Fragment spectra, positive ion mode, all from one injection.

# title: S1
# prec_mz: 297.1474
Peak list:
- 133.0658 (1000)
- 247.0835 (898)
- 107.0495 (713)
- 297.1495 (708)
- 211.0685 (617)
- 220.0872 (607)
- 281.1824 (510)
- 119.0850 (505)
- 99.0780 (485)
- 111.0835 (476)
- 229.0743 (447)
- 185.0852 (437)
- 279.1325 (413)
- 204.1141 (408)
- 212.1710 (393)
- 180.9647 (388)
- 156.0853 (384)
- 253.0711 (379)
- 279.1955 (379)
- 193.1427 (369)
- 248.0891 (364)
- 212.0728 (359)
Best ion formula, uncertain: C19H21O3+. This scan alone may not settle the call. Much of the strong signal is not assigned to this ion. Observed at 3.8 min.

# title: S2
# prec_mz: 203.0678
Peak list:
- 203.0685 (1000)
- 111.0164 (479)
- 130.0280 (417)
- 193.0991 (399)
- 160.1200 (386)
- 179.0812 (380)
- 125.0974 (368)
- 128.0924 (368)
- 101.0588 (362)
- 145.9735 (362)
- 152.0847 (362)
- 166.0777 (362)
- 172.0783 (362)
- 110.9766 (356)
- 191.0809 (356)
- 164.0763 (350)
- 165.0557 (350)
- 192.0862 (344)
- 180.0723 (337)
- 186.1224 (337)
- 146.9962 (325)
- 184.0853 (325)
Ion formula C10H12NaO3+; adduct and structure open. Another ion of the same compound would help confirm this. Much of the strong signal is not assigned to this ion. Observed at 3.9 min.

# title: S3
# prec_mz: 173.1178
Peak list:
- 155.1075 (1000) (C9H15O2+ (loss of H2O))
- 109.1001 (152) (C8H13+ (loss of CH2O2 + H2O))
- 95.0847 (150) (C7H11+ (loss of C2H6O3))
- 119.0865 (150) (C9H11+ (loss of 3 H2O))
- 137.0984 (150)
- 156.1102 (149)
- 173.1143 (110)
- 99.0793 (106) (C6H11O+ (loss of C3H6O2))
- 114.0965 (101)
- 136.0474 (97)
- 171.0676 (90)
- 106.0354 (88)
- 131.0571 (88)
- 164.0967 (87)
- 164.0789 (85)
- 155.1430 (83)
- 139.0038 (82)
- 153.0548 (79)
- 150.0638 (78)
- 168.0552 (78)
- 113.0599 (75) (C6H9O2+ (loss of C3H8O))
- 125.9882 (74)
Ion C9H17O3+, likely [M+H]+ of C9H16O3; structure open. Confidence 0.81. Observed at 3.9 min.

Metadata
Sample origin: Homo sapiens
MS platform: maXis (Bruker Daltonics maXis series)
Preparation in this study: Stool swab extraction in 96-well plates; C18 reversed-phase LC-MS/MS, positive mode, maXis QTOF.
Material: human stool
Title: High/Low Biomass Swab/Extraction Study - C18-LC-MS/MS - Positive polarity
